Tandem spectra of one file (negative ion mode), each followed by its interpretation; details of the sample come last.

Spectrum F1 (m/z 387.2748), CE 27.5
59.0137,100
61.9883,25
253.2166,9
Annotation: Tentative composition C21H39O6-.
Fragment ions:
  m/z 59.0137 C2H3O2-

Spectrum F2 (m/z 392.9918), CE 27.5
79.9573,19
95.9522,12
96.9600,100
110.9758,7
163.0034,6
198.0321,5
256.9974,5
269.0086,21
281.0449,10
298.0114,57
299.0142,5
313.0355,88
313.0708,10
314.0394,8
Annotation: Tentative composition C16H9O10S-.
Fragment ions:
  m/z 96.9600 HO4S-
  m/z 313.0355 C16H9O7-

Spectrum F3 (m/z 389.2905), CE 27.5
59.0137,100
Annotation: Tentative composition C21H41O6-.
Fragment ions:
  m/z 59.0137 C2H3O2-

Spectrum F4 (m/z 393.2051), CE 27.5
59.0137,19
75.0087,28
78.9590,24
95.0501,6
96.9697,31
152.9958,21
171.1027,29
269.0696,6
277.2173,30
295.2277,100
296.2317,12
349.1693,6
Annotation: Mass differences fit H3PO4 to 295.2277. Formula candidates: C18H34O7P-, score 0.86. Top candidate: [M-H]- of C18H35O7P. Under C18H34O7P-: assigned ions: 295.2277 C18H31O3-, 171.1027 C9H15O3-, 152.9958 C3H6O5P-, 96.9697 H2O4P-, 95.0501 C6H7O-, 78.9590 O3P-, 75.0087 C2H3O3-, 59.0137 C2H3O2-.

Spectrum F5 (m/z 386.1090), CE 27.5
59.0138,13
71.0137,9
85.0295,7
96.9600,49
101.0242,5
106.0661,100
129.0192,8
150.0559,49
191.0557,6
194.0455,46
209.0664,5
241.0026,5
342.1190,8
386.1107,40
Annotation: By mass alone: 150.0559 C8H8NO2-, 106.0661 C7H8N-, 101.0242 C4H5O3-, 85.0295 C4H5O2-, 71.0137 C3H3O2-, 59.0138 C2H3O2-.

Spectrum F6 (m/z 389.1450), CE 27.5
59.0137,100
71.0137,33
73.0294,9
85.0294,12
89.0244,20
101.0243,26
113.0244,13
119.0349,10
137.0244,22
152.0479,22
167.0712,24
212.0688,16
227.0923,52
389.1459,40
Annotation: Tentatively COc1cc(CC(O)COC2OC(CO)C(O)C(O)C2O)cc(OC)c1O or a related isomer (C17H26O10, [M-H]-). Likely class: Fatty Acyls.
Ranked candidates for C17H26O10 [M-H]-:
  COc1cc(CC(O)COC2OC(CO)C(O)C(O)C2O)cc(OC)c1O 0.22
  Todatriol glucoside, COc1cc(CC(O)COC2OC(CO)C(O)C(O)C2O)cc(O)c1OC 0.07
  other 0.71
Fragment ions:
  m/z 59.0137 C2H3O2-
  m/z 71.0137 C3H3O2-
  m/z 73.0294 C3H5O2-
  m/z 85.0294 C4H5O2-
  m/z 89.0244 C3H5O3-
  m/z 101.0243 C4H5O3-
  m/z 113.0244 C5H5O3-
  m/z 119.0349 C4H7O4-
  m/z 137.0244 C7H5O3-
  m/z 152.0479 C8H8O3-•
  m/z 167.0712 C9H11O3-
  m/z 212.0688 C10H12O5-•
  m/z 227.0923 C11H15O5-
  m/z 389.1459 C17H25O10- precursor

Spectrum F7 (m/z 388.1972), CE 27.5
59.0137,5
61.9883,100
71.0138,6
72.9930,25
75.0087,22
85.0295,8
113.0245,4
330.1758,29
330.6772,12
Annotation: Formula candidates: C18H30NO8-, score 0.56. Under C18H30NO8-: fragments: 113.0245 C5H5O3-, 85.0295 C4H5O2-, 75.0087 C2H3O3-, 72.9930 C2HO3-, 71.0138 C3H3O2-, 59.0137 C2H3O2-.

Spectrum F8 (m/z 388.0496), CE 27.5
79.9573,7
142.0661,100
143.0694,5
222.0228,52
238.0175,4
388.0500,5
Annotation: Formula candidates: C18H14NO7S-, score 0.72. Top candidate: [M-H]- of C18H15NO7S. Under C18H14NO7S-: peaks explained: 238.0175 C10H8NO4S-, 222.0228 C10H8NO3S-, 142.0661 C10H8N-.

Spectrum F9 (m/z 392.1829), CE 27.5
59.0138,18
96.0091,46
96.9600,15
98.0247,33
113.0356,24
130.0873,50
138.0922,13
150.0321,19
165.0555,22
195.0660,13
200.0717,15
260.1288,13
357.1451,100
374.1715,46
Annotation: The ion is C19H26N3O6-. Likely class: Polypeptides.
Fragment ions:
  m/z 59.0138 C2H3O2-
  m/z 96.0091 C4H2NO2-
  m/z 98.0247 C4H4NO2-
  m/z 113.0356 C4H5N2O2-
  m/z 130.0873 C6H12NO2-
  m/z 138.0922 C8H12NO-
  m/z 150.0321 C6H4N3O2-
  m/z 165.0555 C9H9O3-
  m/z 195.0660 C10H11O4-
  m/z 200.0717 C12H10NO2-
  m/z 260.1288 C15H18NO3-

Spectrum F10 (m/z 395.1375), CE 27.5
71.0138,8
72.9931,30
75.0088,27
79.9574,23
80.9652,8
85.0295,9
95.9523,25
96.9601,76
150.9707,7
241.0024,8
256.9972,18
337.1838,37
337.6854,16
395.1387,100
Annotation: By mass alone: 85.0295 C4H5O2-, 75.0088 C2H3O3-, 72.9931 C2HO3-, 71.0138 C3H3O2-.

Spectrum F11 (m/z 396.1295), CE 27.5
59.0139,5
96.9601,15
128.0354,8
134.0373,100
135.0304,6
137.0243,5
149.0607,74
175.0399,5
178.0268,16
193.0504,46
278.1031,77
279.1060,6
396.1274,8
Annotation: Tentative composition C18H22NO9-.
Fragment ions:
  m/z 59.0139 C2H3O2-
  m/z 128.0354 C5H6NO3-
  m/z 134.0373 C8H6O2-•
  m/z 135.0304 C4H7O5-
  m/z 137.0243 C7H5O3-
  m/z 149.0607 C9H9O2-
  m/z 175.0399 C10H7O3-
  m/z 178.0268 C9H6O4-•
  m/z 193.0504 C10H9O4-
  m/z 278.1031 C14H16NO5-
  m/z 396.1274 C18H22NO9- precursor

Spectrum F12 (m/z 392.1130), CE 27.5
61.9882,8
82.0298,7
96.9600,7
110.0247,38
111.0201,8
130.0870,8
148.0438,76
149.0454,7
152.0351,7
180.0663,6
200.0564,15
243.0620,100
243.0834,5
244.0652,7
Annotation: Formula candidates: C14H22N3O8S-, score 0.52. Top candidate: [M-H]- of C14H23N3O8S. Under C14H22N3O8S-: main product ions: 243.0834 C6H15N2O8-, 243.0620 C9H11N2O6-, 200.0564 C8H10NO5-, 180.0663 C9H10NO3-, 152.0351 C7H6NO3-, 148.0438 C5H10NO2S-, 130.0870 C6H12NO2-, 111.0201 C4H3N2O2-, 110.0247 C5H4NO2-, 96.9600 HO4S-, 82.0298 C4H4NO-.

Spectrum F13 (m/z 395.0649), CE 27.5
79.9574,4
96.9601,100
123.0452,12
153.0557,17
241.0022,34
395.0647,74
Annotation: C14H19O11S-; most likely C14H20O11S as [M-H]-. No structure assigned. Likely class: Organooxygen compounds.
Fragment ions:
  m/z 96.9601 HO4S-
  m/z 123.0452 C7H7O2-
  m/z 153.0557 C8H9O3-
  m/z 241.0022 C6H9O8S-
  m/z 395.0647 C14H19O11S- precursor

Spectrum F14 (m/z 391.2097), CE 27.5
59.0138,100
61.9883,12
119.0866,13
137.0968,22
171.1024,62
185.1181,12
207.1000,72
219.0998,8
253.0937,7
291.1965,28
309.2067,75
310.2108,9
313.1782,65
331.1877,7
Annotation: By mass alone: 119.0866 C9H11-, 59.0138 C2H3O2-.

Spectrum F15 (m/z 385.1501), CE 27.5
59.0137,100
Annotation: Tentative composition C18H25O9-.
Fragment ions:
  m/z 59.0137 C2H3O2-

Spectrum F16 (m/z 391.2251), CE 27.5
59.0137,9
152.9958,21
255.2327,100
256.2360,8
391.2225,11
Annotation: C19H36O6P-; most likely C19H37O6P as [M-H]-. No structure assigned. Likely class: Glycerophospholipids.
Ranked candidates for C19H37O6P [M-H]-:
  CPA(16:0/0:0), CCCCCCCCCCCCCCCC(=O)OCC1COP(=O)(O)O1 0.48
  other 0.52
Fragment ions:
  m/z 59.0137 C2H3O2-
  m/z 152.9958 C3H6O5P-
  m/z 255.2327 C16H31O2-
  m/z 391.2225 C19H36O6P- precursor

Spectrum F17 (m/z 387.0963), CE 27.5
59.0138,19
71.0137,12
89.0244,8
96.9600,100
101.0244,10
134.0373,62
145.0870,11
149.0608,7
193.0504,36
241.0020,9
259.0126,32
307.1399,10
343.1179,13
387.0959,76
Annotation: By mass alone: 145.0870 C7H13O3-, 101.0244 C4H5O3-, 89.0244 C3H5O3-, 71.0137 C3H3O2-, 59.0138 C2H3O2-.

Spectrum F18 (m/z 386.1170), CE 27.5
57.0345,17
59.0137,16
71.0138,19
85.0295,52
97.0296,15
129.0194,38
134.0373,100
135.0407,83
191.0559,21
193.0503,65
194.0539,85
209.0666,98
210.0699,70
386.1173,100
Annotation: By mass alone: 129.0194 C5H5O4-, 97.0296 C5H5O2-, 85.0295 C4H5O2-, 71.0138 C3H3O2-, 59.0137 C2H3O2-, 57.0345 C3H5O-.

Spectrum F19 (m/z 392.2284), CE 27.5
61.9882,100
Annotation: Tentative composition C18H34NO8-.

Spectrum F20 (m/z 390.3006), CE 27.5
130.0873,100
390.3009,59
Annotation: C24H40NO3-; most likely C24H41NO3 as [M-H]-. No structure assigned. Likely class: Carboxylic acids and derivatives.
Fragment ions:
  m/z 130.0873 C6H12NO2-
  m/z 390.3009 C24H40NO3- precursor

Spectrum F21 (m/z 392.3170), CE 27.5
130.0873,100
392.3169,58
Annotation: Likely the lipid FA 18:2 amide of leucine (C24H43NO3, [M-H]-).
Fragment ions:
  m/z 130.0873 C6H12NO2-
  m/z 392.3169 C24H42NO3- precursor

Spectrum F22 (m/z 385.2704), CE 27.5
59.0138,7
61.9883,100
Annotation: By mass alone: 59.0138 C2H3O2-. Formula candidates: C20H37N2O5-, score 0.63.

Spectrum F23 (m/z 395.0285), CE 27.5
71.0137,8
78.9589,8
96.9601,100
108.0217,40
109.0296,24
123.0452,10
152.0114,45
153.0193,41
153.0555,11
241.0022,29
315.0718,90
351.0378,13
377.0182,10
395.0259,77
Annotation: Mass differences fit SO3 to 315.0718. Formula candidates: C13H15O12S-, score 0.70. Top candidate: [M-H]- of C13H16O12S. Under C13H15O12S-: peaks explained: 377.0182 C13H13O11S-, 315.0718 C13H15O9-, 241.0022 C6H9O8S-, 153.0555 C8H9O3-, 153.0193 C7H5O4-, 123.0452 C7H7O2-, 109.0296 C6H5O2-, 96.9601 HO4S-, 71.0137 C3H3O2-.

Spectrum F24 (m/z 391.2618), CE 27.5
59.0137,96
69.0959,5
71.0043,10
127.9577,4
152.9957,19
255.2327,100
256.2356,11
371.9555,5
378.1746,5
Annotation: By mass alone: 59.0137 C2H3O2-. Formula candidates: C20H40O5P-, score 0.42.

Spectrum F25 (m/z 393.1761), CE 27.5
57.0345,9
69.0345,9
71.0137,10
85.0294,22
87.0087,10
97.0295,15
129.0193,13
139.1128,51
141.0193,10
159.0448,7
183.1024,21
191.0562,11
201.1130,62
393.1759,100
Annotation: Tentative composition C17H29O10-.
Fragment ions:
  m/z 57.0345 C3H5O-
  m/z 69.0345 C4H5O-
  m/z 71.0137 C3H3O2-
  m/z 85.0294 C4H5O2-
  m/z 87.0087 C3H3O3-
  m/z 97.0295 C5H5O2-
  m/z 129.0193 C5H5O4-
  m/z 139.1128 C9H15O-
  m/z 141.0193 C6H5O4-
  m/z 159.0448 C10H7O2-
  m/z 183.1024 C10H15O3-
  m/z 191.0562 C7H11O6-
  m/z 201.1130 C10H17O4-
  m/z 393.1759 C17H29O10- precursor

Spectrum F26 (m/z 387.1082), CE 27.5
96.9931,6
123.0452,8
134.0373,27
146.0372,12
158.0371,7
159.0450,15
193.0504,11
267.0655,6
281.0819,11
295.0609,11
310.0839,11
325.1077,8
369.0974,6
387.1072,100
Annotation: Tentatively COc1cc(C2C(C(=O)O)C(c3ccc(O)c(OC)c3)C2C(=O)O)ccc1O or a related isomer (C20H20O8, [M-H]-).
Ranked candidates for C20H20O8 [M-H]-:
  COc1cc(C2C(C(=O)O)C(c3ccc(O)c(OC)c3)C2C(=O)O)ccc1O 0.22
  COc1cc(C2C(C(=O)O)C(C(=O)O)C2c2ccc(O)c(OC)c2)ccc1O 0.18
  other 0.60
Fragment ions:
  m/z 96.9931 C4HO3-
  m/z 123.0452 C7H7O2-
  m/z 134.0373 C8H6O2-•
  m/z 146.0372 C9H6O2-•
  m/z 158.0371 C10H6O2-•
  m/z 159.0450 C10H7O2-
  m/z 193.0504 C10H9O4-
  m/z 281.0819 C17H13O4-
  m/z 295.0609 C17H11O5-
  m/z 387.1072 C20H19O8- precursor

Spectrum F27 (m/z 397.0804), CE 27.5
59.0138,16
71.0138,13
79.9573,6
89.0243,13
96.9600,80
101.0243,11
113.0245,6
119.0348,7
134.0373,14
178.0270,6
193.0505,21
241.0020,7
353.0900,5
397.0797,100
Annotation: By mass alone: 113.0245 C5H5O3-, 101.0243 C4H5O3-, 89.0243 C3H5O3-, 71.0138 C3H3O2-, 59.0138 C2H3O2-. Formula candidates: C14H21O11S-, score 0.19.

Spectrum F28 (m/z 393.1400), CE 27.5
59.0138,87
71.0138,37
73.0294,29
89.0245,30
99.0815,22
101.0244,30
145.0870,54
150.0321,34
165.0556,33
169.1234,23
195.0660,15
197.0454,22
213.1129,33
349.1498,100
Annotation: C16H25O11-; most likely C16H26O11 as [M-H]-. No structure assigned.
Fragment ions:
  m/z 59.0138 C2H3O2-
  m/z 71.0138 C3H3O2-
  m/z 73.0294 C3H5O2-
  m/z 89.0245 C3H5O3-
  m/z 99.0815 C6H11O-
  m/z 101.0244 C4H5O3-
  m/z 145.0870 C7H13O3-
  m/z 150.0321 C8H6O3-•
  m/z 165.0556 C9H9O3-
  m/z 169.1234 C10H17O2-
  m/z 195.0660 C10H11O4-
  m/z 197.0454 C9H9O5-
  m/z 213.1129 C11H17O4-

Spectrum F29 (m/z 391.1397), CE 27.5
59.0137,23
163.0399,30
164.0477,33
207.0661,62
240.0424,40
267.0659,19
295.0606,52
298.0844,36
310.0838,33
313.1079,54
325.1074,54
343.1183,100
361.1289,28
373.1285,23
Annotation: C20H23O8-; most likely C20H24O8 as [M-H]-. No structure assigned.
Fragment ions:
  m/z 59.0137 C2H3O2-
  m/z 163.0399 C9H7O3-
  m/z 164.0477 C9H8O3-•
  m/z 207.0661 C11H11O4-
  m/z 240.0424 C14H8O4-•
  m/z 298.0844 C17H14O5-•
  m/z 313.1079 C18H17O5-
  m/z 361.1289 C19H21O7-

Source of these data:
Source given for the study: Bassia scoparia
Acquired on: Q Exactive
Data set: Reference metabolome of Bassia scoparia, several tissues, redundant spectra removed
